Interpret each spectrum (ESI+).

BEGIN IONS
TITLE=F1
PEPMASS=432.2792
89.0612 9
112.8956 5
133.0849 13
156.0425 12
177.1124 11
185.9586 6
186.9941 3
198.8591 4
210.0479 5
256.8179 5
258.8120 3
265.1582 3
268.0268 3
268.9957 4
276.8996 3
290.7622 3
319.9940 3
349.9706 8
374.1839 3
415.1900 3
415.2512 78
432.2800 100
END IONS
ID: Mass differences fit NH3 to 415.2512. [M+NH4]+ of C18H38O10, probably Nonaethylene glycol, OCCOCCOCCOCCOCCOCCOCCOCCOCCO. This scan alone may not settle the call. It comes off at 0.3 min.
Ranked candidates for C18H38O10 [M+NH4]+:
Nonaethylene glycol, OCCOCCOCCOCCOCCOCCOCCOCCOCCO 77%
none of these 23%

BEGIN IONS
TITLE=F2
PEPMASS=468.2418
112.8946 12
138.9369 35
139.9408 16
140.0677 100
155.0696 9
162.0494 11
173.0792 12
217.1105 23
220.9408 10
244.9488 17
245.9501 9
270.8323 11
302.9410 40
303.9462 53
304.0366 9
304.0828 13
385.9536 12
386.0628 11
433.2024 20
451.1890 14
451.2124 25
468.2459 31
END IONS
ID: Ion formula probably C20H38NO11+. This scan alone may not settle the call. It comes off at 0.4 min.

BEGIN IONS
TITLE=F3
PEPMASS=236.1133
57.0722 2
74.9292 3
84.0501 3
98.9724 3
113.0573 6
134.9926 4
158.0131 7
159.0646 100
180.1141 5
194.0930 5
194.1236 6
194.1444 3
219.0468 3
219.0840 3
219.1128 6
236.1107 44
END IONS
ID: Peaks explained: 159.0646 C7H11O4+, 134.9926 C3H3O6+. [M+NH4]+ of C9H14O6; probably triacetin, CC(=O)OCC(COC(C)=O)OC(C)=O or a near isomer. It comes off at 0.1 min.
Ranked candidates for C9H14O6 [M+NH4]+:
triacetin, CC(=O)OCC(COC(C)=O)OC(C)=O 40%
none of these 60%

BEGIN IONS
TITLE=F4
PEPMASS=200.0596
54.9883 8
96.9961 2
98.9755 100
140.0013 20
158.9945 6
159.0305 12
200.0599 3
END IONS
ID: Likely calcium adduct ion: CaC7H14NO3+. It comes off at 0.1 min.

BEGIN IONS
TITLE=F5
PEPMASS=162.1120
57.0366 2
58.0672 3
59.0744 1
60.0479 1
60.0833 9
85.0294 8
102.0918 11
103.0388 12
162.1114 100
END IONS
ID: Mass differences fit C3H9N to 103.0388, C2H4O2 to 102.0918. The ion is C7H16NO3+. This scan alone may not settle the call. It comes off at 0.3 min.

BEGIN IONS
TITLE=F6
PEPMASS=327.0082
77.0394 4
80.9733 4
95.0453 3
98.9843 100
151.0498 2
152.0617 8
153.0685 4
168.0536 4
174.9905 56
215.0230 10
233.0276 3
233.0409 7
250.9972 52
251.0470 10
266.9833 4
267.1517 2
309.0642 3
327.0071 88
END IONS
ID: Ion formula probably C9H19Cl3O4P+. This scan alone may not settle the call. It comes off at 0.1 min.

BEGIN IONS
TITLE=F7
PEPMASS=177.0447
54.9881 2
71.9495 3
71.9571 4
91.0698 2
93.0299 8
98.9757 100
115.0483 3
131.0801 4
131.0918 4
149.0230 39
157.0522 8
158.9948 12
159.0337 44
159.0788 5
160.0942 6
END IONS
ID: Reads as metal adduct ion. It comes off at 0.1 min.

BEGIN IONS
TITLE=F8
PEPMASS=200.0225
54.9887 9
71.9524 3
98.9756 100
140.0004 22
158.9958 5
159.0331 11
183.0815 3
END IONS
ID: Likely calcium adduct ion: CaC6H10NO4+. It comes off at 0.3 min.

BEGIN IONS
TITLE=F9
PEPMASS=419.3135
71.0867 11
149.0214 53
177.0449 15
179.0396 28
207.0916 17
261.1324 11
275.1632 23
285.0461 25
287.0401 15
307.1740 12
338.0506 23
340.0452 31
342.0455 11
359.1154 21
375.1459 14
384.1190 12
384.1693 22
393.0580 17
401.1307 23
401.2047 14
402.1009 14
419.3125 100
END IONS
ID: Ion formula probably C26H43O4+. This scan alone may not settle the call. Some main peaks are unassigned, so the spectrum may be mixed. It comes off at 0.3 min.

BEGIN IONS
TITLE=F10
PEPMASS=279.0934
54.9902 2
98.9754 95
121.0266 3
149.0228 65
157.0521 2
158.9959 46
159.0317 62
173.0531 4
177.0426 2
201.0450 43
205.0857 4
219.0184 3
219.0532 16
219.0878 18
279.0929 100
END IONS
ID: The ion is C18H16OP+. Some main peaks are unassigned, so the spectrum may be mixed. It comes off at 0.1 min.

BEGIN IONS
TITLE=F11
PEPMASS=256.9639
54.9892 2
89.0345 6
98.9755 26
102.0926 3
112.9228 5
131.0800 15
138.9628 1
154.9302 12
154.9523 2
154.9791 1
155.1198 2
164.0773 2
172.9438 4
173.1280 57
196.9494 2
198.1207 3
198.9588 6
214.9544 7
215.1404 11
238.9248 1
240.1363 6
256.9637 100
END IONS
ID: Reads as inorganic or metal-containing ion. It comes off at 0.2 min.

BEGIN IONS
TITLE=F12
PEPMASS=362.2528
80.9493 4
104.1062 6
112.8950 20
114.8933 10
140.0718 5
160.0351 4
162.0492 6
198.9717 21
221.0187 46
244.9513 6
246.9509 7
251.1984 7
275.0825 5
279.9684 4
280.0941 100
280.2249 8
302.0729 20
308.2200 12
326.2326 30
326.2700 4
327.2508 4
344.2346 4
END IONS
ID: Mass differences fit 2 H2O to 326.2326, 3 H2O to 308.2200. Ion formula probably C18H36NO6+. This spectrum alone may not be enough to confirm it. Some main peaks are unassigned, so the spectrum may be mixed. It comes off at 0.3 min.

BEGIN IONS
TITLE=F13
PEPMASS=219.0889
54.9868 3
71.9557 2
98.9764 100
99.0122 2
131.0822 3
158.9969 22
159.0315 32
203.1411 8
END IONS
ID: Reads as metal adduct ion. It comes off at 0.1 min.

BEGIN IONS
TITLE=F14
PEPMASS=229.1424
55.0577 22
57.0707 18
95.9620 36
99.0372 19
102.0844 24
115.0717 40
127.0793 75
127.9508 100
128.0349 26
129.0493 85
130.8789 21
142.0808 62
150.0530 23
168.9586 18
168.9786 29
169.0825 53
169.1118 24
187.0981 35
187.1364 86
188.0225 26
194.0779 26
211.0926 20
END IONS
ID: Small ions: 57.0707 C4H9+. No confident formula. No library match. It comes off at 0.3 min.

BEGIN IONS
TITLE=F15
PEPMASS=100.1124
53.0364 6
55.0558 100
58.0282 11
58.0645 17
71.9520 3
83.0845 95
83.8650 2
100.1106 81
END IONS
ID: Mass differences fit C3H6 to 58.0645, C2H7N to 55.0558. Main product ions: 83.0845 C6H11+, 58.0645 C3H8N+. Likely formula C6H13N ([M+H]+, ion C6H14N+). Class: Organonitrogen compounds. It comes off at 0.1 min.
Ranked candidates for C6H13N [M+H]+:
Cyclohexylamine, NC1CCCCC1 36%
none of these 64%

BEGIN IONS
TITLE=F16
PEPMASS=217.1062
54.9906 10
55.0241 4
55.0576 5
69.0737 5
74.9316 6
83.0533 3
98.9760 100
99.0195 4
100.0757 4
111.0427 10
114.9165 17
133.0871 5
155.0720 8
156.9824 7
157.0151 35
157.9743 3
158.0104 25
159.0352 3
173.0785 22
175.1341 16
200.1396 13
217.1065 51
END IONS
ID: Ion formula probably C10H17O5+. This spectrum alone may not be enough to confirm it. Some main peaks are unassigned, so the spectrum may be mixed. It comes off at 0.1 min.

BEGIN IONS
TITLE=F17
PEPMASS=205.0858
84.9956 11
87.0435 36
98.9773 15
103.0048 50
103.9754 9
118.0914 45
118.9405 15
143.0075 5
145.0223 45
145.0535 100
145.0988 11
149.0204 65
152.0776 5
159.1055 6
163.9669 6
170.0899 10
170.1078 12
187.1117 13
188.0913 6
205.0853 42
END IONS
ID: Ion formula probably C12H13O3+. This spectrum alone may not be enough to confirm it. Some main peaks are unassigned, so the spectrum may be mixed. It comes off at 0.1 min.

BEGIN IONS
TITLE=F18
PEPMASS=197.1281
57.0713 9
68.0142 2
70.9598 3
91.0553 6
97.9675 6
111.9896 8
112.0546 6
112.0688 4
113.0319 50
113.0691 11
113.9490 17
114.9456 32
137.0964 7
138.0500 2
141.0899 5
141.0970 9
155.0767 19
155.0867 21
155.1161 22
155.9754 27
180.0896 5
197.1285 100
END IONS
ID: Ion formula probably C10H17N2O2+. This scan alone may not settle the call. It comes off at 0.1 min.

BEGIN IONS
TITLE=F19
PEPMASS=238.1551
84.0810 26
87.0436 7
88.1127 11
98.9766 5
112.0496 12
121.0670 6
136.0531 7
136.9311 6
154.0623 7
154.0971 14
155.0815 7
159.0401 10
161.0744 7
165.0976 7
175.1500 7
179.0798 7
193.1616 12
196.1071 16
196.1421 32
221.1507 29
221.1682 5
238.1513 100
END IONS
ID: Mass differences fit C3H6 to 196.1071. Small ions: 112.0496 C4H6N3O+, 88.1127 C5H14N+, 87.0436 C4H7O2+, 84.0810 C5H10N+. Commonly read as 84.0810 (lysine or pipecolate immonium), though other structures fit. No confident formula. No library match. It comes off at 0.3 min.

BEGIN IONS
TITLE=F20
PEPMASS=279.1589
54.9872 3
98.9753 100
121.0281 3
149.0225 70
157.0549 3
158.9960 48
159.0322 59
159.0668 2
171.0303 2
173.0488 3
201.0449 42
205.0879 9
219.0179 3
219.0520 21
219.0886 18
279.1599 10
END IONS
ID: Likely calcium adduct ion: CaC10H27N2O4+. It comes off at 0.3 min.

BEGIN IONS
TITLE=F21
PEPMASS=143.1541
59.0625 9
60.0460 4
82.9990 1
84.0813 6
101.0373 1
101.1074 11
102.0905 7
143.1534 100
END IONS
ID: Mass differences fit C3H6 to 101.1074, C3H9N to 84.0813. Fragments: 101.1074 C5H13N2+, 84.0813 C5H10N+. Likely formula C8H18N2 ([M+H]+, ion C8H19N2+). It comes off at 0.2 min.

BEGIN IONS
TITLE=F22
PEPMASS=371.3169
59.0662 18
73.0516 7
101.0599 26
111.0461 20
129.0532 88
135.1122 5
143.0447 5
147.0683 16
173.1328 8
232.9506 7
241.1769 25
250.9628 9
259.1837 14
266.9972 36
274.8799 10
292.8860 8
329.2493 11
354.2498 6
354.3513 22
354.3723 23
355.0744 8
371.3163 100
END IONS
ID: Ion formula probably C22H43O4+. This scan alone may not settle the call. It comes off at 0.3 min.

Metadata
Source given for the study: Homo sapiens
Dataset: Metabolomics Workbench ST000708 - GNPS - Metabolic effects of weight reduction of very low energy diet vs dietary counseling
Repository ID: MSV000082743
